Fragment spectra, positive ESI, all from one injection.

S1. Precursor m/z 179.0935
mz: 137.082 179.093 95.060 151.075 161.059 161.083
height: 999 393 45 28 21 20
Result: Mass differences fit C2H2O to 137.082. Low-mass fragments fit 137.082 C6H9N4+. Formula: undetermined. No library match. RT = 0.0 min

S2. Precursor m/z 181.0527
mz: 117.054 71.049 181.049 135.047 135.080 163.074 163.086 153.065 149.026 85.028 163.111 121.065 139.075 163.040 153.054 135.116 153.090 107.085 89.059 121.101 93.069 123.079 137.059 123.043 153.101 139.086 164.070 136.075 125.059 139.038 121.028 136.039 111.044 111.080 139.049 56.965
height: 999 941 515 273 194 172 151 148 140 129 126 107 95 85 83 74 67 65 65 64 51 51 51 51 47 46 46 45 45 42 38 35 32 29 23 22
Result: Mass differences fit CH4O to 149.026, CH2O2 to 135.047. Candidate ion formulas, none certain: C6H13O4S+ (score 0.75, explains 44%). The first would be C6H12O4S as [M+H]+. If C6H13O4S+: main product ions: 149.026 C5H9O3S+, 135.047 C5H11O2S+, 117.054 C5H9O3+, 89.059 C4H9O2+, 85.028 C4H5O2+, 71.049 C4H7O+. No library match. RT = 1.0 min

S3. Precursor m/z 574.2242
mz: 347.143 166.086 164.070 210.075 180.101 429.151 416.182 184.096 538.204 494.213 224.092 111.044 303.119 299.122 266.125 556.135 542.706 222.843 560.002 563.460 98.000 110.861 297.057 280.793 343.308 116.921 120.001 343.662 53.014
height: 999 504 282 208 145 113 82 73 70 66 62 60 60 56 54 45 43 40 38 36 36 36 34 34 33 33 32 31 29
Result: Low-mass fragments fit 166.086 C9H12NO2+, 111.044 C6H7O2+. Formula: undetermined. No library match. RT = 1.1 min

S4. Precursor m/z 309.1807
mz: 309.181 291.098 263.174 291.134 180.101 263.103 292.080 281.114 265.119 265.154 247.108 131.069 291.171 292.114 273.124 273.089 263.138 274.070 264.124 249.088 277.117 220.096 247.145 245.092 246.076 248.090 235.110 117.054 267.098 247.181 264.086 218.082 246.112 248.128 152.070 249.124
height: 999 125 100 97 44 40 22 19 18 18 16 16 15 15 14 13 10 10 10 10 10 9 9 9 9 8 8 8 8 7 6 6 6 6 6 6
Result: Probably not a sample metabolite as such: calcium adduct ion, CaC10H29N4O4+. RT = 1.7 min

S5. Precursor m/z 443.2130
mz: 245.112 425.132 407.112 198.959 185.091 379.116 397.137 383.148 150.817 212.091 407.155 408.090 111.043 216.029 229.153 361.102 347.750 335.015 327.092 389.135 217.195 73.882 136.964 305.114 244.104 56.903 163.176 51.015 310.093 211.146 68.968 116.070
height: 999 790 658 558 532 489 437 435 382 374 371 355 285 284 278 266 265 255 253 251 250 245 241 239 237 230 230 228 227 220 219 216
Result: Low-mass fragments fit 116.070 C5H10NO2+, 111.043 C6H7O2+. Formula: undetermined. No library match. RT = 1.8 min

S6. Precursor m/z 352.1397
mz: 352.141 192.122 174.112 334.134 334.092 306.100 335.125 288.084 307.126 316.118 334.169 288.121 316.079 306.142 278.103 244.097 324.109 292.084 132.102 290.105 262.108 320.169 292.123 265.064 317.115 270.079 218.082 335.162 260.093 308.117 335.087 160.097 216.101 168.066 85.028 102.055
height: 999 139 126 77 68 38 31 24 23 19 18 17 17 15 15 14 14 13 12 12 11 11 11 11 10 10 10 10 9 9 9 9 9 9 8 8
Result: Mass differences fit 2 H2O to 316.118. Low-mass fragments fit 174.112 C8H16NO3+, 132.102 C6H14NO2+, 102.055 C4H8NO2+, 85.028 C4H5O2+. Formula: undetermined. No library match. RT = 1.9 min

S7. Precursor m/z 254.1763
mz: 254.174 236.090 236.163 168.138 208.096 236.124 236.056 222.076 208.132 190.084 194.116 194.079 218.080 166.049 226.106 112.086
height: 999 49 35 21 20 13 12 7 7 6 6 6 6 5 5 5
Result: Low-mass fragments fit 168.138 C10H18NO+. Formula: undetermined. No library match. RT = 2.3 min

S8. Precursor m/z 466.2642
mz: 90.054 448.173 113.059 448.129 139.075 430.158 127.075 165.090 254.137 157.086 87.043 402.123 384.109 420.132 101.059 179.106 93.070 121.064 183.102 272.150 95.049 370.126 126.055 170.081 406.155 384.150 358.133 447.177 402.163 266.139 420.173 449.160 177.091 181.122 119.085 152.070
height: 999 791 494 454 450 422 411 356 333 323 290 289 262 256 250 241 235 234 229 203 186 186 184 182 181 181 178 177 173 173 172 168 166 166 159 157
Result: Best ion formula, uncertain: C21H40NO10+. RT = 2.6 min.
Fragment ions: 254.137: C13H20NO4+; 181.122: C11H17O2+; 179.106: C11H15O2+; 177.091: C11H13O2+; 170.081: C8H12NO3+; 165.090: C10H13O2+; 157.086: C8H13O3+; 152.070: C8H10NO2+; 139.075: C8H11O2+; 127.075: C7H11O2+; 126.055: C6H8NO2+; 121.064: C8H9O+; 119.085: C9H11+; 113.059: C6H9O2+; 101.059: C5H9O2+; 95.049: C6H7O+; 93.070: C7H9+; 90.054: C3H8NO2+; 87.043: C4H7O2+

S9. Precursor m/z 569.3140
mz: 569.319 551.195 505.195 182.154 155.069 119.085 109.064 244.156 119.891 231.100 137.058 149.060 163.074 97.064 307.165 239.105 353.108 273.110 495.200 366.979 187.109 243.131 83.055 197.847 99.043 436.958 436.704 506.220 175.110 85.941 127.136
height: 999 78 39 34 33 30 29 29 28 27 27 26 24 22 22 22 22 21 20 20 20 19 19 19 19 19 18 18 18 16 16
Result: Low-mass fragments fit 155.069 C8H11O3+, 119.085 C9H11+, 109.064 C7H9O+. Formula: undetermined. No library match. RT = 4.2 min

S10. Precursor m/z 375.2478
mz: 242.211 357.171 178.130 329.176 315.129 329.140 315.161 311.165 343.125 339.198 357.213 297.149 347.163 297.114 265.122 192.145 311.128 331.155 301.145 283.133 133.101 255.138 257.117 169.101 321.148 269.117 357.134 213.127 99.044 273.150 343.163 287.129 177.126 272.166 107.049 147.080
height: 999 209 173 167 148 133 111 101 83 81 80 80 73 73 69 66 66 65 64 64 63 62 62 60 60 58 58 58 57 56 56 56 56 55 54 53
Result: Low-mass fragments fit 133.101 C10H13+, 107.049 C7H7O+, 99.044 C5H7O2+. Formula: undetermined. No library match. RT = 6.1 min

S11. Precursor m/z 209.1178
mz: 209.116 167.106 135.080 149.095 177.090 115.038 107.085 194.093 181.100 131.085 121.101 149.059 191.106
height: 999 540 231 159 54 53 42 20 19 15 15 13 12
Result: Mass differences fit C2H2O to 167.106, C2H4O2 to 149.095. Low-mass fragments fit 167.106 C10H15O2+, 149.095 C10H13O+, 135.080 C9H11O+, 115.038 C5H7O3+, 107.085 C8H11+. Formula: undetermined. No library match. RT = 6.7 min

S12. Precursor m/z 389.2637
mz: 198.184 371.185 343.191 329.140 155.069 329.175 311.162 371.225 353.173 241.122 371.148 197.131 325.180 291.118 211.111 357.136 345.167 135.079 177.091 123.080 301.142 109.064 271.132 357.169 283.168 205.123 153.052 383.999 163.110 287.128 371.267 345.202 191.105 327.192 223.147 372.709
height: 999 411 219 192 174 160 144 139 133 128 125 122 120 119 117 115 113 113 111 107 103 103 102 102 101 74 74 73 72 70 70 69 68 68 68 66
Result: Low-mass fragments fit 155.069 C8H11O3+, 123.080 C8H11O+. Formula: undetermined. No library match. RT = 6.7 min

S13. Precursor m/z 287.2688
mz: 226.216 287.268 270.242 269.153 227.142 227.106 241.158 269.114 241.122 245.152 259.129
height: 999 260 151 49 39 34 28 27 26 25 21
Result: Best ion formula, uncertain: C16H35N2O2+. Another ion of the same compound would help confirm this. RT = 7.3 min.
Fragment ions: 287.268: C16H35N2O2+ (precursor); 270.242: C16H32NO2+ loss of NH3; 226.216: C14H28NO+ loss of C2H7NO

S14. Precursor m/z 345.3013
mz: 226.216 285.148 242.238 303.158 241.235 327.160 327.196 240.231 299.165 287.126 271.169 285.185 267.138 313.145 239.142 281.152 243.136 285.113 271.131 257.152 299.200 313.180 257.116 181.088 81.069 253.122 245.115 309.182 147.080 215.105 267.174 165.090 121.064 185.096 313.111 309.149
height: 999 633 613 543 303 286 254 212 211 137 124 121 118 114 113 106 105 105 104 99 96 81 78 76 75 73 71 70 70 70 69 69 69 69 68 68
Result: Low-mass fragments fit 121.064 C8H9O+, 81.069 C6H9+. Formula: undetermined. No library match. RT = 7.7 min

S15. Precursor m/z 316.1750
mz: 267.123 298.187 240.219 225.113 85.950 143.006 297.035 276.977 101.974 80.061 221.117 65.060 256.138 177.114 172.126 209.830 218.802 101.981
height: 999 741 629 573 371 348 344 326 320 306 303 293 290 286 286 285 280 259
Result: The ion is C15H26NO6+. Another ion of the same compound would help confirm this. RT = 7.7 min

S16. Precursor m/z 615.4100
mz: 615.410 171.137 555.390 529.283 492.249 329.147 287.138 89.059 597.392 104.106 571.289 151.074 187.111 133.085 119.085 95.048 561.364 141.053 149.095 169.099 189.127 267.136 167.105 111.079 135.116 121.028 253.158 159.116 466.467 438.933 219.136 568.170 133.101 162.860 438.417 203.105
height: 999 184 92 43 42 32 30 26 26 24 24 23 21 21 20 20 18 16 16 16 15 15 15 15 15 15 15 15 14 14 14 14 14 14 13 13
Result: Low-mass fragments fit 171.137 C10H19O2+, 159.116 C12H15+, 135.116 C10H15+, 133.101 C10H13+, 119.085 C9H11+, 104.106 C5H14NO+, 95.048 C6H7O+, 89.059 C4H9O2+. Formula: undetermined. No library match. RT = 7.8 min

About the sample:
Source given for the study: environmental samples
Mass spectrometer: LTQ Orbitrap Elite
Study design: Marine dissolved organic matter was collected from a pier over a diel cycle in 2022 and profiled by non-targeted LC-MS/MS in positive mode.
Sample: material: seawater dissolved organic matter; setting: coastal pier, diel sampling; method: positive mode DDA LC-MS/MS, LTQ Orbitrap Elite; extract: PPL solid-phase extraction
Title: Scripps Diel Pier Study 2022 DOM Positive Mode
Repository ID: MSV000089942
